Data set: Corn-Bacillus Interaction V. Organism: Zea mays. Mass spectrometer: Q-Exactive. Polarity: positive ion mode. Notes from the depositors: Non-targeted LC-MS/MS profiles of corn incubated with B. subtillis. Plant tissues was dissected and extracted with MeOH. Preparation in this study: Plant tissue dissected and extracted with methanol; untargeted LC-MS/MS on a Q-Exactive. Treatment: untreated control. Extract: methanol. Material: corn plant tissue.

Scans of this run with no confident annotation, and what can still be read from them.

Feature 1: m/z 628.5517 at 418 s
81.0701,57 [C6H9+] 83.0865,20 [C6H11+] 85.1022,18 [C6H13+] 89.0607,21 93.0700,40 [C7H9+] 95.0856,51 [C7H11+]
97.0659,19 97.1022,18 [C7H13+] 107.0868,21 109.1012,28 [C8H13+] 111.0819,18 121.1011,24 [C9H13+]
133.0862,34 133.1029,23 135.1170,29 [C10H15+] 149.1347,68 159.1193,25 173.1198,21 [C12H15N+•]
177.1275,27 [C12H17O+] 195.1380,84 [C12H19O2+] 196.1443,18 227.1680,45 [C16H21N+•] 277.2159,100 [C18H29O2+] 278.2210,23
309.2423,29 [C19H33O3+] 317.2086,29 347.2201,23 447.3553,17
ID: Best ion formula, uncertain: C37H74NO6+. The call may need more than this one scan.

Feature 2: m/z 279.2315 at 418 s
79.0549,4 [C6H7+] 81.0701,94 [C6H9+] 82.0735,9 83.0866,6 93.0699,11 [C7H9+] 95.0856,100 [C7H11+]
96.0890,10 105.0709,3 107.0857,9 [C8H11+] 109.1013,38 [C8H13+] 119.0867,3 121.1011,9 [C9H13+]
123.1169,22 [C9H15+] 131.0872,8 133.1027,6 135.1185,8 137.1326,16 [C10H17+] 147.1190,3
149.1348,7 151.1501,7 159.1192,6 173.1328,15 177.1299,5 187.1504,3
191.1447,3 195.1404,5 209.1566,7 279.2316,36 [precursor]
ID: Probably FA 18:3, C18H30O2, as [M+H]+.

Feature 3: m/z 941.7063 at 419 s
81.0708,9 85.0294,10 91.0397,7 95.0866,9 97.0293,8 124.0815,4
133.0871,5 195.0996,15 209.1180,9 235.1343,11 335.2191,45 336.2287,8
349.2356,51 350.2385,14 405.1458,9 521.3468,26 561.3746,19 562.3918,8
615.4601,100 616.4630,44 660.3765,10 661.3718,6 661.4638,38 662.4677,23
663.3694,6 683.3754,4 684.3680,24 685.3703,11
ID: Low-mass fragments fit 97.0293 C5H5O2+, 91.0397 C3H7O3+, 85.0294 C4H5O2+, 81.0708 C6H9+.
